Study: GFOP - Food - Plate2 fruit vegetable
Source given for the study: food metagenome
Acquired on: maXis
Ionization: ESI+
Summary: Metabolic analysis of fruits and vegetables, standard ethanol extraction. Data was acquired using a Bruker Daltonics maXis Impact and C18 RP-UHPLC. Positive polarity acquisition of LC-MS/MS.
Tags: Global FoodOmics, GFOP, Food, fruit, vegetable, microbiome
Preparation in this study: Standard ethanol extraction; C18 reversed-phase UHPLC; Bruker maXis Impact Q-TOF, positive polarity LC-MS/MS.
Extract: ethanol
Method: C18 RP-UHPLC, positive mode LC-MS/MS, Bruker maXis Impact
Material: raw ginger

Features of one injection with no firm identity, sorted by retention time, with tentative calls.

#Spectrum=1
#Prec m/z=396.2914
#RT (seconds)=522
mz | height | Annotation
215.1805 | 100 | C16H23+
396.2915 | 74 | precursor
272.1657 | 36 | C17H22NO2+
216.1833 | 18 | 
286.1812 | 17 | C18H24NO2+
159.1178 | 16 | C12H15+
145.1013 | 14 | C11H13+
194.1185 | 14 | C11H16NO2+
258.1497 | 13 | C16H20NO2+
173.1333 | 10 | C13H17+
273.1698 | 9 | 
133.1021 | 7 | C10H13+
147.1176 | 7 | C11H15+
119.0862 | 6 | C9H11+
260.1652 | 5 | C16H22NO2+
131.0863 | 5 | C10H11+
109.1020 | 5 | C8H13+
189.1648 | 5 | C14H21+
274.1806 | 4 | 
259.1540 | 4 | 
105.0707 | 4 | 
287.1854 | 3 | 
-> Best ion formula, uncertain: C26H38NO2+.

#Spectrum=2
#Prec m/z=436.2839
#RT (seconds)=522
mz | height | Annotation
436.2842 | 100 | precursor
204.1004 | 65 | C10H15NNaO2+
189.1647 | 18 | C14H21+
418.2732 | 15 | C26H37NNaO2+ (loss of H2O)
119.0859 | 8 | C9H11+
205.1036 | 7 | 
215.1799 | 5 | C16H23+
419.2767 | 4 | 
190.1682 | 4 | 
392.2934 | 3 | C25H39NNaO+ (loss of CO2)
133.1022 | 3 | C10H13+
159.1177 | 2 | 
161.1330 | 2 | 
232.0956 | 2 | 
147.1191 | 2 | 
145.1012 | 1 | 
-> C26H39NNaO3+; most likely C26H39NO3 as [M+Na]+. No structure assigned. This ion alone may not settle the call.

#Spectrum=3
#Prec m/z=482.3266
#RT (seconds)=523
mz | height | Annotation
482.3260 | 100 | precursor
436.2827 | 12 | C26H39NNaO3+ (loss of C2H6O)
204.1005 | 10 | C10H15NNaO2+
438.3353 | 6 | C27H45NNaO2+ (loss of CO2)
301.2148 | 6 | C18H30NaO2+
437.2876 | 4 | 
392.2917 | 4 | C25H39NNaO+ (loss of C3H6O3)
232.0958 | 3 | C11H15NNaO3+
439.3379 | 3 | 
418.2716 | 2 | 
406.2730 | 2 | C25H37NNaO2+ (loss of C3H8O2)
149.1334 | 1 | C11H17+
438.2992 | 1 | C26H41NNaO3+ (loss of C2H4O)
205.1014 | 1 | 
137.0589 | 1 | 
189.1659 | 1 | 
298.1458 | 1 | 
205.1967 | 1 | 
302.2173 | 1 | 
393.2968 | 1 | 
109.1006 | 1 | C8H13+
123.1180 | 1 | C9H15+
-> C28H45NNaO4+; most likely C28H45NO4 as [M+Na]+. No structure assigned.

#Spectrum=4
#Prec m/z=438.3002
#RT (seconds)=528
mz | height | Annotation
438.2997 | 100 | precursor
204.1009 | 52 | C10H15NNaO2+
191.1808 | 11 | C14H23+
436.2841 | 10 | 
394.3076 | 10 | C25H41NNaO+ (loss of CO2)
205.1025 | 8 | 
135.1181 | 6 | C10H15+
420.2854 | 6 | 
222.1504 | 5 | C13H20NO2+
368.2943 | 4 | 
121.1015 | 4 | C9H13+
421.2943 | 4 | 
217.1955 | 3 | C16H25+
109.1019 | 3 | C8H13+
235.2039 | 3 | C14H28NaO+
395.3159 | 3 | 
147.1179 | 3 | C11H15+
107.0837 | 2 | 
133.0983 | 2 | 
192.1843 | 2 | 
189.1652 | 2 | 
119.0867 | 2 | 
-> C26H41NNaO3+; most likely C26H41NO3 as [M+Na]+. No structure assigned. This ion alone may not settle the call.

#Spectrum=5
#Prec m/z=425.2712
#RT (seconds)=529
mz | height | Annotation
135.1174 | 100 | C10H15+
137.0600 | 71 | 
207.1395 | 35 | C13H19O2+
257.1907 | 33 | C18H25O+
195.1383 | 26 | C12H19O2+
275.2011 | 21 | C18H27O2+
177.1286 | 20 | C12H17O+
107.0862 | 15 | C8H11+
189.1290 | 14 | 
141.0907 | 12 | C8H13O2+
136.1207 | 11 | 
159.1186 | 11 | 
147.0808 | 10 | C10H11O+
177.0558 | 10 | C10H9O3+
121.0649 | 9 | C8H9O+
219.1390 | 9 | C14H19O2+
201.1275 | 9 | C14H17O+
99.0823 | 8 | 
258.1930 | 8 | 
215.1442 | 7 | C15H19O+
93.0708 | 7 | C7H9+
205.1239 | 6 | 
-> C27H37O4+; most likely C27H36O4 as [M+H]+. No structure assigned.

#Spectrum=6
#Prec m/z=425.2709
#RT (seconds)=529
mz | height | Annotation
135.1172 | 100 | C10H15+
137.0601 | 93 | 
207.1386 | 38 | C13H19O2+
257.1913 | 31 | C18H25O+
195.1391 | 25 | C12H19O2+
177.1287 | 21 | C12H17O+
107.0868 | 17 | C8H11+
275.2021 | 16 | C18H27O2+
136.1211 | 13 | 
141.0911 | 13 | C8H13O2+
147.0810 | 13 | C10H11O+
189.1281 | 12 | C13H17O+
121.0652 | 12 | C8H9O+
93.0710 | 12 | C7H9+
159.1182 | 11 | C12H15+
177.0547 | 10 | C10H9O3+
201.1280 | 10 | C14H17O+
99.0815 | 10 | C6H11O+
138.0632 | 8 | 
219.1387 | 8 | C14H19O2+
215.1434 | 8 | C15H19O+
119.0865 | 7 | C9H11+
-> C27H37O4+; most likely C27H36O4 as [M+H]+. No structure assigned.

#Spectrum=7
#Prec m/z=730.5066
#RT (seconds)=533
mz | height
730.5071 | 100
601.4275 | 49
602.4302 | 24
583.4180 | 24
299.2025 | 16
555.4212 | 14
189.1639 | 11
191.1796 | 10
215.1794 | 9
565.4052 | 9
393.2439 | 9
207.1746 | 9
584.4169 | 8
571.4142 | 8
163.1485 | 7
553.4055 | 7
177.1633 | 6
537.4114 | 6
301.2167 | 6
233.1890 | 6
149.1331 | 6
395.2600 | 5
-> Low-mass fragments fit 163.1485 C12H19+, 149.1331 C11H17+.

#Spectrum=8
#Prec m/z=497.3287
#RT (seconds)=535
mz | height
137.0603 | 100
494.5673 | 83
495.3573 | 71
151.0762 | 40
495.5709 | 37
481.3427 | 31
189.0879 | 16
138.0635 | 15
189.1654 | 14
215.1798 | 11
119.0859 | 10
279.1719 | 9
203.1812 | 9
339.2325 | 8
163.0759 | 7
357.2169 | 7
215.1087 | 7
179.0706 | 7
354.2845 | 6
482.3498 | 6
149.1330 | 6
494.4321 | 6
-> Best ion formula, uncertain: C31H45O5+. This scan alone may not settle the call. Some main peaks are unassigned, so the spectrum may be mixed.

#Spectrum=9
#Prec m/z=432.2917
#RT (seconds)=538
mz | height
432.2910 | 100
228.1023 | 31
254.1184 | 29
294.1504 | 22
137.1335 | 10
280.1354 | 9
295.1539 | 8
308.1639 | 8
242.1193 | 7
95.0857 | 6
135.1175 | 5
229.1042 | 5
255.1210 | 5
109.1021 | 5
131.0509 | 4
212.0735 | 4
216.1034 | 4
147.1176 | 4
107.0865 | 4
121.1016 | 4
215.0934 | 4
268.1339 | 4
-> Low-mass fragments fit 147.1176 C11H15+, 137.1335 C10H17+, 135.1175 C10H15+, 121.1016 C9H13+, 109.1021 C8H13+, 107.0865 C8H11+, 95.0857 C7H11+.

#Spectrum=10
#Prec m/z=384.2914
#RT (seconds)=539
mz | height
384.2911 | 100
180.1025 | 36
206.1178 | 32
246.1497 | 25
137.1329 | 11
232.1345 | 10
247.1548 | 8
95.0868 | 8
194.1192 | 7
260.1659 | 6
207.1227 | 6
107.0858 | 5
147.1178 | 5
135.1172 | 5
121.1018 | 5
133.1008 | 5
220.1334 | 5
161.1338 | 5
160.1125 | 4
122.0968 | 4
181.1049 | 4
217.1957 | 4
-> Formula candidates: C25H38NO2+, score 0.85. If right, neutral C25H37NO2, [M+H]+. If C25H38NO2+: fragment formulas: 260.1659 C16H22NO2+, 246.1497 C15H20NO2+, 232.1345 C14H18NO2+, 220.1334 C13H18NO2+, 217.1957 C16H25+, 206.1178 C12H16NO2+, 180.1025 C10H14NO2+, 161.1338 C12H17+, 160.1125 C11H14N+, 147.1178 C11H15+, 137.1329 C10H17+, 135.1172 C10H15+, 133.1008 C10H13+, 122.0968 C8H12N+, 121.1018 C9H13+, 107.0858 C8H11+.

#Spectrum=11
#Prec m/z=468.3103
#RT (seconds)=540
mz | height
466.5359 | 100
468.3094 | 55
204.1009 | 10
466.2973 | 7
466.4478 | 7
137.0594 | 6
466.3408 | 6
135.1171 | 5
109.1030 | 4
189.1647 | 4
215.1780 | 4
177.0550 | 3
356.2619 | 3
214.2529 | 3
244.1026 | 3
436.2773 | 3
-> Best ion formula, uncertain: C27H43NNaO4+. This ion alone may not settle the call.

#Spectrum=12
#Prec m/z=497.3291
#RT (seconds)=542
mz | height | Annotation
137.0599 | 100 | 
494.5667 | 37 | 
495.5710 | 21 | 
138.0640 | 10 | 
495.3499 | 7 | 
179.0706 | 5 | C10H11O3+
155.1457 | 5 | 
177.0530 | 4 | 
411.2547 | 4 | C26H35O4+ (loss of C5H10O)
371.2239 | 4 | C23H31O4+
119.0871 | 4 | 
151.0767 | 3 | 
145.0982 | 3 | 
149.0637 | 3 | 
494.4775 | 3 | 
329.2399 | 3 | 
163.0761 | 3 | 
147.1163 | 3 | 
159.1175 | 3 | 
109.1005 | 2 | 
149.0987 | 2 | 
399.2546 | 2 | 
-> Best ion formula, uncertain: C31H45O5+. This scan alone may not settle the call.

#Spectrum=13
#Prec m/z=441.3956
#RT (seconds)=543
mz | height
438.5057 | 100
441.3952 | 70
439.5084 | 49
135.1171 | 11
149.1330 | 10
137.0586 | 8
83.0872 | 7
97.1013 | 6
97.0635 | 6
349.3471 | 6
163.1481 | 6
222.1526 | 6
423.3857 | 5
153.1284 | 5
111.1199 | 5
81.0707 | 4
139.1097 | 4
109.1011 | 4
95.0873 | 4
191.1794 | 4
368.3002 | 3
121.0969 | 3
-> Best ion formula, uncertain: C27H53O4+. Some main peaks are unassigned, so the spectrum may be mixed.

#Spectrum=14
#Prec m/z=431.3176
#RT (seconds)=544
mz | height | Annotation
137.0602 | 100 | 
163.0762 | 30 | C10H11O2+
177.0933 | 17 | 
131.0494 | 15 | C9H7O+
95.0860 | 15 | C7H11+
138.0636 | 10 | 
261.1820 | 8 | 
135.1180 | 7 | C10H15+
145.0667 | 6 | 
210.0738 | 6 | 
107.0857 | 6 | C8H11+
215.1812 | 5 | 
93.0719 | 4 | 
194.1187 | 3 | 
164.0770 | 3 | 
229.1670 | 3 | 
262.1951 | 3 | 
96.0915 | 3 | 
189.1639 | 3 | 
191.1078 | 3 | 
132.0535 | 3 | 
81.0699 | 2 | 
-> Best ion formula, uncertain: C27H43O4+. The call may need more than this one scan.
Structure candidates, most likely first: 0.08 CC(CCCC(C)(O)C(=O)O)C1CCC2C3C(O)CC4CC(O)CCC4(C)C3CC(O)C12C as [M+H-2H2O]+ | 0.03 CC(=CCCC(C)C1CCC2C3C(O)CC4CC(O)CCC4(C)C3CC(O)C12C)C(=O)O as [M+H-H2O]+ | 0.89 other

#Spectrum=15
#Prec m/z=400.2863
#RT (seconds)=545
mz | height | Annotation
180.1026 | 100 | C10H14NO2+
354.2805 | 62 | C24H36NO+ (loss of CH2O2)
400.2876 | 38 | precursor
189.1644 | 22 | C14H21+
137.0579 | 19 | 
119.0855 | 16 | C9H11+
355.2828 | 16 | 
181.1055 | 16 | 
372.2873 | 15 | 
138.0580 | 12 | 
215.1782 | 11 | 
382.2788 | 11 | 
133.1034 | 10 | 
177.0555 | 10 | C10H9O3+
194.1186 | 10 | C11H16NO2+
147.1179 | 9 | C11H15+
326.2461 | 8 | 
182.0847 | 8 | 
233.1912 | 8 | C16H25O+
159.1165 | 8 | C12H15+
109.0994 | 7 | 
398.3044 | 7 | 
-> Best ion formula, uncertain: C25H38NO3+.

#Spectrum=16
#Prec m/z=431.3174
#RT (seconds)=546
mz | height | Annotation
137.0602 | 100 | 
163.0762 | 31 | C10H11O2+
131.0494 | 15 | C9H7O+
177.0908 | 12 | C11H13O2+
138.0640 | 9 | 
261.1859 | 9 | C17H25O2+
145.0656 | 5 | C10H9O+
95.0863 | 4 | C7H11+
164.0792 | 4 | 
135.1171 | 2 | 
132.0533 | 2 | 
-> C27H43O4+; most likely C27H42O4 as [M+H]+. No structure assigned.
Structure candidates for C27H42O4 [M+H]+, most likely first: 0.49 CCCCCC1CC(CCc2ccc(O)c(OC)c2)OC(C=C(C)CCC=C(C)C)O1 | 0.51 other

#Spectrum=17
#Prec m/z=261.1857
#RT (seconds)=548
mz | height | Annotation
137.0599 | 100 | 
163.0762 | 95 | C10H11O2+ (loss of C7H14)
131.0493 | 95 | C9H7O+
145.0648 | 67 | C10H9O+
177.0913 | 49 | C11H13O2+ (loss of C6H12)
103.0552 | 38 | C8H7+
117.0700 | 29 | C9H9+
159.0814 | 13 | C11H11O+
122.0369 | 9 | 
132.0536 | 9 | 
131.0859 | 9 | C10H11+
191.1054 | 8 | 
151.0758 | 8 | C9H11O2+
115.0545 | 7 | C9H7+
164.0803 | 6 | 
146.0706 | 6 | 
138.0634 | 6 | 
261.1845 | 5 | precursor
133.0651 | 5 | C9H9O+
176.0825 | 4 | 
178.0961 | 4 | 
148.0508 | 4 | 
-> Tentatively Paradol, CCCCCCCC(=O)CCc1ccc(O)c(OC)c1 or a related isomer (C17H26O3, [M+H-H2O]+).
Structure candidates for C17H26O3 [M+H-H2O]+, most likely first: 0.39 Paradol, CCCCCCCC(=O)CCc1ccc(O)c(OC)c1 | 0.61 other

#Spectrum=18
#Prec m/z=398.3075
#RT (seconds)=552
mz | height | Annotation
398.3070 | 100 | precursor
194.1185 | 33 | C11H16NO2+
220.1337 | 25 | C13H18NO2+
260.1649 | 23 | C16H22NO2+
137.1325 | 11 | C10H17+
109.1019 | 10 | C8H13+
246.1491 | 8 | C15H20NO2+
208.1339 | 8 | C12H18NO2+
274.1823 | 7 | 
135.1180 | 7 | C10H15+
261.1717 | 6 | 
147.1178 | 6 | C11H15+
95.0864 | 6 | C7H11+
133.1011 | 6 | C10H13+
174.1284 | 5 | C12H16N+
234.1490 | 5 | C14H20NO2+
146.0977 | 5 | C10H12N+
215.1793 | 5 | C16H23+
107.0861 | 5 | C8H11+
180.1025 | 4 | C10H14NO2+
138.0555 | 4 | C7H8NO2+
195.1221 | 4 | 
-> C26H40NO2+; most likely C26H39NO2 as [M+H]+. No structure assigned.

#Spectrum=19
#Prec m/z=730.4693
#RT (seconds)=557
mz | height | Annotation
436.2847 | 100 | C21H43NO6P+
730.4683 | 62 | precursor
437.2881 | 28 | 
204.1005 | 12 | 
317.1738 | 11 | C12H30O7P+
230.1159 | 5 | C7H21NO5P+
392.2938 | 4 | C20H43NO4P+
438.2909 | 4 | 
418.2715 | 3 | 
415.3055 | 3 | 
414.3029 | 3 | 
-> Best ion formula, uncertain: C38H69NO10P+.

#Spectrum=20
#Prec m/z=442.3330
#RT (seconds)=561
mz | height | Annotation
222.1495 | 100 | C13H20NO2+
368.2958 | 88 | C25H38NO+ (loss of C3H6O2)
439.5078 | 34 | 
369.3014 | 33 | 
166.0872 | 27 | C9H12NO2+
442.3336 | 26 | precursor
424.3242 | 17 | 
223.1528 | 14 | 
189.1648 | 11 | C14H21+
414.3389 | 10 | C27H44NO2+ (loss of CO)
440.5155 | 9 | 
233.1899 | 9 | C16H25O+
236.1643 | 9 | C14H22NO2+
396.2902 | 8 | C26H38NO2+ (loss of C2H6O)
312.2355 | 7 | 
215.1800 | 6 | C16H23+
397.2953 | 5 | 
137.0600 | 5 | 
149.1317 | 5 | 
119.0852 | 5 | C9H11+
300.2334 | 5 | C20H30NO+
161.1344 | 5 | 
-> Best ion formula, uncertain: C28H44NO3+.

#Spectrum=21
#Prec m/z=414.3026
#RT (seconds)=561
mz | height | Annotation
194.1185 | 100 | C11H16NO2+
414.2996 | 36 | precursor
368.2977 | 32 | 
189.1633 | 21 | 
215.1797 | 16 | C16H23+
138.0562 | 14 | C7H8NO2+
369.3020 | 13 | 
119.0872 | 13 | 
195.1203 | 12 | 
208.1339 | 10 | C12H18NO2+
234.1492 | 9 | C14H20NO2+
195.0760 | 9 | 
396.2888 | 9 | 
95.0859 | 9 | C7H11+
272.1620 | 9 | 
145.1029 | 8 | 
397.2951 | 8 | 
222.1148 | 8 | 
300.2351 | 7 | 
109.1018 | 7 | C8H13+
151.0849 | 7 | 
397.2493 | 7 | 
-> Composition C26H40NO3+; not identified further. This scan alone may not settle the call.

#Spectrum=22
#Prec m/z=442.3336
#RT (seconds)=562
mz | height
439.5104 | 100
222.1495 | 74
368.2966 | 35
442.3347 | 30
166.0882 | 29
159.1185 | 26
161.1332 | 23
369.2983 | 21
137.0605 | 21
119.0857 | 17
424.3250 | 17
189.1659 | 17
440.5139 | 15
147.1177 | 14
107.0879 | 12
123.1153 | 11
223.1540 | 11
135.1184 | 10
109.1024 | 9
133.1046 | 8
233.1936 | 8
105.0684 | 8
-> Best ion formula, uncertain: C28H44NO3+. Some main peaks are unassigned, so the spectrum may be mixed.
